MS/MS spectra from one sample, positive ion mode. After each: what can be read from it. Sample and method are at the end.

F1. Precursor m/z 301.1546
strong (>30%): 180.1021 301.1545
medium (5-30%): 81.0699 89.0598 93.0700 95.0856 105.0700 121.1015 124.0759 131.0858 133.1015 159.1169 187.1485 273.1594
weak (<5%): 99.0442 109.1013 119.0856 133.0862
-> C17H21N2O3+; most likely C17H20N2O3 as [M+H]+. No structure assigned. Retention time: 222 s.
Annotated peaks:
- 81.0699 C6H9+
- 93.0700 C7H9+
- 95.0856 C7H11+
- 99.0442 C5H7O2+
- 105.0700 C8H9+
- 109.1013 C8H13+
- 119.0856 C9H11+
- 121.1015 C9H13+
- 124.0759 C7H10NO+
- 131.0858 C10H11+
- 133.1015 C10H13+
- 159.1169 C12H15+
- 180.1021 C10H14NO2+
- 187.1485 C14H19+
- 273.1594 C16H21N2O2+ (loss of CO)
- 301.1545 precursor

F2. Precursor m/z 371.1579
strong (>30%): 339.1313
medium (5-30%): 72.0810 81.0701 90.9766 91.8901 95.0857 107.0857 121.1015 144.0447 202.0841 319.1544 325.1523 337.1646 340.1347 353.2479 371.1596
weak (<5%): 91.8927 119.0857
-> Tentative composition C18H24N2NaO5+. Retention time: 222 s.
Annotated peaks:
- 72.0810 C4H10N+
- 81.0701 C6H9+
- 95.0857 C7H11+
- 107.0857 C8H11+
- 119.0857 C9H11+
- 121.1015 C9H13+
- 144.0447 C9H6NO+
- 202.0841 C10H13NNaO2+
- 319.1544 C18H23O5+ (loss of HN2Na)
- 325.1523 C17H22N2NaO3+ (loss of CH2O2)
- 339.1313 C17H20N2NaO4+ (loss of CH4O)
- 371.1596 precursor

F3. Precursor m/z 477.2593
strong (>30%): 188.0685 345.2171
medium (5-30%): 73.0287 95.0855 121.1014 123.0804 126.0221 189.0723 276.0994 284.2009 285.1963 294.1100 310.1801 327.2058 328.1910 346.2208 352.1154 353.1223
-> C25H37N2O7+; most likely C25H36N2O7 as [M+H]+. No structure assigned. A better scan would help confirm this. Retention time: 223 s.
Annotated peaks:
- 73.0287 C3H5O2+
- 95.0855 C7H11+
- 121.1014 C9H13+
- 123.0804 C8H11O+
- 276.0994 C15H16O5+•
- 284.2009 C19H26NO+
- 285.1963 C18H25N2O+
- 294.1100 C15H18O6+•
- 310.1801 C20H24NO2+
- 327.2058 C20H27N2O2+
- 328.1910 C20H26NO3+
- 345.2171 C20H29N2O3+

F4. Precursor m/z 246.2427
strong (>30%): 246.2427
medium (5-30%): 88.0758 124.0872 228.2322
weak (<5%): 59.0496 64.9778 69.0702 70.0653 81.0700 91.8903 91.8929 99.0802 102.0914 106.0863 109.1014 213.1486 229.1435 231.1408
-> The ion is C14H32NO2+. Retention time: 225 s.

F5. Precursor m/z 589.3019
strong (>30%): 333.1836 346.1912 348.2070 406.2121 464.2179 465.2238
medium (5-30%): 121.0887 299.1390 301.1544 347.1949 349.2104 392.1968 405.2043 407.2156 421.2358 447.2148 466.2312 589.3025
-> C33H41N4O6+; most likely C33H40N4O6 as [M+H]+. No structure assigned. Likely class: Tetrapyrroles and derivatives. Retention time: 225 s.
Annotated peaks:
- 299.1390 C17H19N2O3+
- 301.1544 C17H21N2O3+
- 333.1836 C21H23N3O+•
- 346.1912 C22H24N3O+
- 348.2070 C22H26N3O+
- 392.1968 C23H26N3O3+
- 405.2043 C24H27N3O3+•
- 406.2121 C24H28N3O3+
- 421.2358 C25H31N3O3+•
- 464.2179 C26H30N3O5+
- 589.3025 precursor
Chance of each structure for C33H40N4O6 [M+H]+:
- CC=C1C(=CC2=NC(=Cc3[nH]c(CC4NC(=O)C(CC)=C4C)c(C)c3CCC(=O)O)C(CCC(=O)O)=C2C)NC(=O)C1C (in silico): 10%
- other: 90%

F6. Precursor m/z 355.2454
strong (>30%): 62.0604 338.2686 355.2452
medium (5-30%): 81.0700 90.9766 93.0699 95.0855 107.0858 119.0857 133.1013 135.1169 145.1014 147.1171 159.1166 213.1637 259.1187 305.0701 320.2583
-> By mass alone: 159.1166 C12H15+, 147.1171 C11H15+, 145.1014 C11H13+, 135.1169 C10H15+, 133.1013 C10H13+, 119.0857 C9H11+, 107.0858 C8H11+, 95.0855 C7H11+, 93.0699 C7H9+, 81.0700 C6H9+, 62.0604 C2H8NO+. No formula scored well. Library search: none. Retention time: 225 s.

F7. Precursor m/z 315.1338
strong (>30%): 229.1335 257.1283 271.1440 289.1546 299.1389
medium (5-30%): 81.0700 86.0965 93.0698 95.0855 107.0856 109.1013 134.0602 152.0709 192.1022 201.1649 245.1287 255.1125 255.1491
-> C17H19N2O4+; most likely C17H18N2O4 as [M+H]+. No structure assigned. A better scan would help confirm this. Retention time: 226 s.
Annotated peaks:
- 81.0700 C6H9+
- 86.0965 C5H12N+
- 93.0698 C7H9+
- 95.0855 C7H11+
- 107.0856 C8H11+
- 109.1013 C8H13+
- 134.0602 C8H8NO+
- 152.0709 C8H10NO2+
- 192.1022 C11H14NO2+
- 229.1335 C14H17N2O+ (loss of C3H2O3)
- 245.1287 C14H17N2O2+ (loss of C3H2O2)
- 255.1125 C15H15N2O2+ (loss of C2H4O2)
- 257.1283 C15H17N2O2+ (loss of C2H2O2)
- 271.1440 C16H19N2O2+ (loss of CO2)

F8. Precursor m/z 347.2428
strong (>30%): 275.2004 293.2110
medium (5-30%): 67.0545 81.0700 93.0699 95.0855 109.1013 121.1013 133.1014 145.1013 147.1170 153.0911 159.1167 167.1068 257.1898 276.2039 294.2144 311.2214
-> C18H35O6+; most likely C18H34O6 as [M+H]+. No structure assigned. Likely class: Fatty Acyls. Retention time: 226 s.
Annotated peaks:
- 67.0545 C5H7+
- 81.0700 C6H9+
- 93.0699 C7H9+
- 95.0855 C7H11+
- 109.1013 C8H13+
- 121.1013 C9H13+
- 133.1014 C10H13+
- 145.1013 C11H13+
- 147.1170 C11H15+
- 153.0911 C9H13O2+
- 159.1167 C12H15+
- 167.1068 C10H15O2+
- 257.1898 C18H25O+ (loss of H10O5)
- 275.2004 C18H27O2+ (loss of H8O4)
- 293.2110 C18H29O3+ (loss of 3 H2O)
- 311.2214 C18H31O4+ (loss of 2 H2O)
Chance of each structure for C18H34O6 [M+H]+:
- Phloionic acid, O=C(O)CCCCCCCC(O)C(O)CCCCCCCC(=O)O: 30%
- other: 70%

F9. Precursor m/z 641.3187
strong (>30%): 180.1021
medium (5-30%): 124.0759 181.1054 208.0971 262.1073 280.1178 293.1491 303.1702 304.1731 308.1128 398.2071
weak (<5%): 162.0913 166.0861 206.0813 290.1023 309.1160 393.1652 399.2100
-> Tentative composition C33H45N4O9+. Another ion of the same compound would help confirm this. Retention time: 227 s.
Annotated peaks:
- 124.0759 C7H10NO+
- 166.0861 C9H12NO2+
- 180.1021 C10H14NO2+
- 208.0971 C11H14NO3+
- 262.1073 C14H16NO4+
- 280.1178 C14H18NO5+
- 293.1491 C15H21N2O4+
- 303.1702 C17H23N2O3+
- 308.1128 C15H18NO6+
- 398.2071 C22H28N3O4+

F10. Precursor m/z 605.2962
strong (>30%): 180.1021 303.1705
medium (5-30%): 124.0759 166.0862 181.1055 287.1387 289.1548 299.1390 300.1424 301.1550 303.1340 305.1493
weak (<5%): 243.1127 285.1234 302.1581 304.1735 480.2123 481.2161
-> C33H41N4O7+; most likely C33H40N4O7 as [M+H]+. No structure assigned. Likely class: Tetrapyrroles and derivatives. Retention time: 227 s.
Annotated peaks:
- 124.0759 C7H10NO+
- 166.0862 C9H12NO2+
- 180.1021 C10H14NO2+
- 243.1127 C14H15N2O2+
- 287.1387 C16H19N2O3+
- 289.1548 C16H21N2O3+
- 299.1390 C17H19N2O3+
- 301.1550 C17H21N2O3+
- 303.1340 C16H19N2O4+
- 303.1705 C17H23N2O3+
- 305.1493 C16H21N2O4+
- 480.2123 C26H30N3O6+

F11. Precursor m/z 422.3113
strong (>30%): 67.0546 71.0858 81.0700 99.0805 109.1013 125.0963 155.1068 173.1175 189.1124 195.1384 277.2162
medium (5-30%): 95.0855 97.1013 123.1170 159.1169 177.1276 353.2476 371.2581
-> Probably MG 18:1;O3, C21H40O7, as [M+NH4]+. Retention time: 228 s.
Annotated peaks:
- 67.0546 C5H7+
- 71.0858 C5H11+
- 81.0700 C6H9+
- 95.0855 C7H11+
- 97.1013 C7H13+
- 99.0805 C6H11O+
- 109.1013 C8H13+
- 123.1170 C9H15+
- 125.0963 C8H13O+
- 155.1068 C9H15O2+
- 159.1169 C12H15+
- 173.1175 C9H17O3+
- 177.1276 C12H17O+
- 189.1124 C9H17O4+
- 195.1384 C12H19O2+
- 277.2162 C18H29O2+

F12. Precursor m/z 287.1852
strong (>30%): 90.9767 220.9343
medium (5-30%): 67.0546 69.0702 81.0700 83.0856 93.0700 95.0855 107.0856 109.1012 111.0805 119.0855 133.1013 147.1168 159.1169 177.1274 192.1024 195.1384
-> Tentative composition C15H27O5+. Retention time: 228 s.
Annotated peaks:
- 67.0546 C5H7+
- 69.0702 C5H9+
- 81.0700 C6H9+
- 83.0856 C6H11+
- 93.0700 C7H9+
- 95.0855 C7H11+
- 107.0856 C8H11+
- 109.1012 C8H13+
- 111.0805 C7H11O+
- 119.0855 C9H11+
- 133.1013 C10H13+
- 147.1168 C11H15+
- 159.1169 C12H15+
- 177.1274 C12H17O+
- 195.1384 C12H19O2+ (loss of C3H8O3)

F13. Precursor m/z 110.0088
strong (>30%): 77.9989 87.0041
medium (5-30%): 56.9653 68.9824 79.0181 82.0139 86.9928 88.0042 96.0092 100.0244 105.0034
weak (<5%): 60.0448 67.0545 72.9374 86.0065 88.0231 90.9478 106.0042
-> Reads as magnesium adduct ion (MgC3H4NO2+). Retention time: 229 s.

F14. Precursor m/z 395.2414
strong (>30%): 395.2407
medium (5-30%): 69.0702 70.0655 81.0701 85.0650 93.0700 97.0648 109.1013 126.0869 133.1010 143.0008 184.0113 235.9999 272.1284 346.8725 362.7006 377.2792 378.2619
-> By mass alone: 133.1010 C10H13+, 109.1013 C8H13+, 97.0648 C6H9O+, 93.0700 C7H9+, 85.0650 C5H9O+, 81.0701 C6H9+, 70.0655 C4H8N+, 69.0702 C5H9+. Possible markers: 70.0655 (proline immonium). No formula scored well. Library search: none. Retention time: 230 s.

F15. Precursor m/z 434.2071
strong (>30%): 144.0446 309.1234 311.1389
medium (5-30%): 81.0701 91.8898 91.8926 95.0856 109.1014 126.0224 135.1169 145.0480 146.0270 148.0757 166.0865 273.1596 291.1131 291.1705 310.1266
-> C25H28N3O4+; most likely C25H27N3O4 as [M+H]+. No structure assigned. Retention time: 230 s.
Annotated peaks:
- 81.0701 C6H9+
- 95.0856 C7H11+
- 109.1014 C8H13+
- 135.1169 C10H15+
- 144.0446 C9H6NO+
- 148.0757 C9H10NO+
- 166.0865 C9H12NO2+
- 273.1596 C16H21N2O2+
- 291.1131 C18H15N2O2+
- 291.1705 C16H23N2O3+
- 309.1234 C18H17N2O3+
- 311.1389 C18H19N2O3+

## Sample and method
Organism or sample type: Homo sapiens
Mass spectrometer: Q Exactive
Study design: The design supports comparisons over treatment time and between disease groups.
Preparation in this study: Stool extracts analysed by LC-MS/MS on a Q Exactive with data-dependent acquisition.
Time: week 6
Clinical group: Crohn's disease
Material: feces
Study: Untargeted Metabolomics Samples UCSD
Accession: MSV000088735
